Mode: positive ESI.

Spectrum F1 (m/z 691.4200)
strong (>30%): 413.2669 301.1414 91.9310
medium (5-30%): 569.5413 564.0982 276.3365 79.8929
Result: Ion formula probably C40H60NaO8+. A better scan would help confirm this. Confidence 0.72. tR 6.3 min.
Peak formulas, by exact mass: 301.1414: C16H22NaO4+ | 413.2669: C24H38NaO4+

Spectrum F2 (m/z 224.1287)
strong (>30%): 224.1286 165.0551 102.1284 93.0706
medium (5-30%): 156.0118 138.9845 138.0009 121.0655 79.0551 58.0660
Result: Ion formula probably C12H18NO3+. Confidence 0.72. tR 6.2 min.
Peak formulas, by exact mass: 58.0660: C3H8N+ | 79.0551: C6H7+ | 93.0706: C7H9+ | 121.0655: C8H9O+ | 165.0551: C9H9O3+ (C3H9N lost) | 224.1286: precursor

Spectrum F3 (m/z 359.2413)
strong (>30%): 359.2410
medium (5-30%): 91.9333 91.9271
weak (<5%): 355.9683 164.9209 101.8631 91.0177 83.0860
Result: The ion is C17H36NaO6+. Another ion of the same compound would help confirm this. tR 6.3 min.

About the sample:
Organism: Homo sapiens
Instrument: Q-Exactive
Preparation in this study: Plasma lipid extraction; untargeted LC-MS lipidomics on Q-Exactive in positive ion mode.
Clinical group: normal control
Material: plasma
Method: positive mode LC-MS, Q-Exactive
Dataset: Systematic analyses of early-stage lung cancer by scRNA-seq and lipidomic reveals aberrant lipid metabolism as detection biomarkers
